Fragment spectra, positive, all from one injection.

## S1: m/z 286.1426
201.0534:999[C12H9O3+] 55.0547:843[C4H7+] 222.1267:782[C16H16N+] 164.8727:543 226.1215:392[C15H16NO+] 113.0957:342[C7H13O+] 286.1435:317[C17H20NO3+ (precursor)] 212.1427:296[C15H18N+] 198.1295:274 135.0427:272[C8H7O2+] 239.1100:272 84.0788:261 268.1897:254 197.1145:243 115.0525:216 163.0718:215 95.0865:206[C7H11+] 240.1381:205[C16H18NO+] 107.0830:203 216.1177:162 186.0734:154 182.8850:151 250.1233:150[C17H16NO+] 143.0473:147 81.0746:145 141.0917:138[C8H13O2+] 108.0530:134 184.8562:134 222.8747:134 86.0950:130 57.0691:127[C4H9+] 129.0698:119[C10H9+] 244.1142:103 175.1463:101 195.1283:100 69.0710:99[C5H9+]
Interpretation: Tentatively Piperine, O=C(C=CC=Cc1ccc2c(c1)OCO2)N1CCCCC1 (C17H19NO3, [M+H]+). Likely class: Benzodioxoles. (p = 0.56).
Candidates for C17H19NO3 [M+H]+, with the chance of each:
  Piperine, O=C(C=CC=Cc1ccc2c(c1)OCO2)N1CCCCC1 0.56
  not listed 0.44

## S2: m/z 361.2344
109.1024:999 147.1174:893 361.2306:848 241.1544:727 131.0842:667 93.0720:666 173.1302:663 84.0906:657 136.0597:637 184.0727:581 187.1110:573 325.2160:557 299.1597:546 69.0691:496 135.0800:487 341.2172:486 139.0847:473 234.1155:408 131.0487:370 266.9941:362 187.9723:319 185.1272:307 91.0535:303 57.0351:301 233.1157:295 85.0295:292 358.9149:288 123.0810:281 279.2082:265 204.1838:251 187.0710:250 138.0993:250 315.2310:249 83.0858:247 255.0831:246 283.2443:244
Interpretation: Fragments with one fitting formula: 147.1174 C11H15+, 123.0810 C8H11O+, 85.0295 C4H5O2+, 83.0858 C6H11+, 69.0691 C5H9+.

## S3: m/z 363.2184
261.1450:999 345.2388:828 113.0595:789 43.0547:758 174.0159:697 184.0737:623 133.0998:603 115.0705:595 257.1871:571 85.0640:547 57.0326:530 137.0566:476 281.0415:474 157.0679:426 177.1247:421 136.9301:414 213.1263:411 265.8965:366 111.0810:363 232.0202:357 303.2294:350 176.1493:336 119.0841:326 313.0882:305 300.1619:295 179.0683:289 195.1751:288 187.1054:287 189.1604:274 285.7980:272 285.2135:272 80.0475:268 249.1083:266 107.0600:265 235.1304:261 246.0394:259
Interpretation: Fragments with one fitting formula: 111.0810 C7H11O+, 107.0600 C6H7N2+, 57.0326 C3H5O+, 43.0547 C3H7+.

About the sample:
Organism: Homo sapiens
Acquired on: 6545 Q-TOF LC/MS
Title: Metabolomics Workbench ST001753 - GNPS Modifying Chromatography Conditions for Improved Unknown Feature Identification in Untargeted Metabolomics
Tags: GNPS
